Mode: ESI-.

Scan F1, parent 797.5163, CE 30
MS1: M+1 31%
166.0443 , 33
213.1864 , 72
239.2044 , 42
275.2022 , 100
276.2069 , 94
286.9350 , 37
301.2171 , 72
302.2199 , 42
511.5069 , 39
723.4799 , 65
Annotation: Ion formula probably C43H75NO10P-. What was isolated is the M+1 isotope of that ion. RT 386 s.

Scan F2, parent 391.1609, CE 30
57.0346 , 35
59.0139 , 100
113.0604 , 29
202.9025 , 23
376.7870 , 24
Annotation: Unassigned. The spectrum may be mixed. RT 359 s.

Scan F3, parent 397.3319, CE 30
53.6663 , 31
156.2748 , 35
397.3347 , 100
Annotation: Ion formula probably C24H45O4-. This scan alone may not settle the call. The spectrum may be mixed. RT 285 s.

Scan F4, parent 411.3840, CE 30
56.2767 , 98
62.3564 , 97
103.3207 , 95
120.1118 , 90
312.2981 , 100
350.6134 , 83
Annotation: Ion formula probably C26H51O3-. This scan alone may not settle the call. Some main peaks are unassigned, so the spectrum may be mixed. The spectrum may be mixed. RT 406 s.

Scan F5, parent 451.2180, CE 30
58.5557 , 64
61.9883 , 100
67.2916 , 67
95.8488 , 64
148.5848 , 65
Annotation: Ion formula probably C20H35O11-. This ion alone may not settle the call. Some main peaks are unassigned, so the spectrum may be mixed. The spectrum may be mixed. RT 322 s.

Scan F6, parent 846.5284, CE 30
201.8007 , 21
277.2189 , 77
279.2357 , 20
301.2186 , 100
339.0492 , 22 "C11H16O10P-"
Annotation: Probably PC 38:8, C46H76NO8P, as [M+HCOO]-. RT 427 s.

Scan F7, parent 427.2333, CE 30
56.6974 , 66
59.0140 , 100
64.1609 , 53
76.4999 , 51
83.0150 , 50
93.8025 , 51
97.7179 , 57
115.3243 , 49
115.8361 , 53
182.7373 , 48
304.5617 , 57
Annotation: Composition C22H35O8-; not identified further. Some main peaks are unassigned, so the spectrum may be mixed. The spectrum may be mixed. RT 304 s.

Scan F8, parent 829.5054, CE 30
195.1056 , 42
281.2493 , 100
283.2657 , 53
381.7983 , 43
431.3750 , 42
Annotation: [M-H]- of C43H76NO12P; probably CCC=CCC(C=CC1C2CC(OO2)C1CC=CCCCC(=O)OC(COC(=O)CCCCCCCCCCCCCCCCC)COP(=O)(O)OCCN)OO or a near isomer. What was isolated is the M+1 isotope of that ion. RT 276 s.

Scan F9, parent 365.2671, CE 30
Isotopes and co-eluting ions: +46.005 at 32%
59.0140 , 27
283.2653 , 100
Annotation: Ion formula probably C20H38NaO4-. This ion alone may not settle the call. RT 453 s.

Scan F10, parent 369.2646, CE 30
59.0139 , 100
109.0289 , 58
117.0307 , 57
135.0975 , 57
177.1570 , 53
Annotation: Ion formula probably C21H37O5-. The spectrum may be mixed. RT 296 s.

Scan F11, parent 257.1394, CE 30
59.0138 , 59 "C2H3O2-"
69.0125 , 26
76.9218 , 26
78.9649 , 28
87.0091 , 52 "C3H3O3-"
97.0663 , 28 "C6H9O-"
107.9835 , 28
137.0608 , 25 "C8H9O2-"
153.0921 , 30 "C9H13O2-"
212.8136 , 27
213.1138 , 30 "C11H17O4- (C2H4O lost)"
257.1400 , 100 "precursor"
Annotation: Ion formula probably C13H21O5-. The spectrum may be mixed. RT 362 s.

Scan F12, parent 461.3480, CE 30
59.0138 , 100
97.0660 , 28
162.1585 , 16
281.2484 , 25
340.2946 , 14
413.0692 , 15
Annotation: Tentative formulas, best first: C25H49O7- (64% of fragment height). If right, neutral C25H50O7, [M-H]-. If C25H49O7-: assigned ions: 281.2484 C18H33O2-, 97.0660 C6H9O-, 59.0138 C2H3O2-. The spectrum may be mixed. RT 308 s.

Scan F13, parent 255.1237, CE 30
87.0085 , 69 "C3H3O3-"
173.0452 , 63 "C7H9O5- (C6H10 lost)"
255.1241 , 100 "precursor"
Annotation: Ion formula probably C13H19O5-. The spectrum may be mixed. RT 325 s.

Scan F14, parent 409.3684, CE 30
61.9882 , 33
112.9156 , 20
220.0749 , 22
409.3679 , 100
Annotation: Ion formula probably C26H49O3-. This ion alone may not settle the call. The spectrum may be mixed. RT 267 s.

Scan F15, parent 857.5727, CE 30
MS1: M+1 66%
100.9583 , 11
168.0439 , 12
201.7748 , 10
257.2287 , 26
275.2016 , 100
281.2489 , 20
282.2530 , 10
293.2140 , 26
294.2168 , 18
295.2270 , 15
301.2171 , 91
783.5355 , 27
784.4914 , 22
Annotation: Probably PC 36:4;O, C44H80NO9P, as [M+CH3COO]-. What was isolated is the M+1 isotope of that ion. RT 372 s.

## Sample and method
Sample origin: Caenorhabditis elegans
Instrument: Thermo Orbitrap ID-X Tribrid
Run details: time: day 1 adult; material: whole worms (day 1 adults); medium: NGM plates with OP50, 51 mM NaCl; method: negative mode lipidomics, C18; genotype: osm-8(dr170) ptr-23(dr180) double mutant; chromatography: Reversed phase; Thermo Accucore Vanquish C18+ UHPLC (100 x 2.1mm, 1.5um)
Title: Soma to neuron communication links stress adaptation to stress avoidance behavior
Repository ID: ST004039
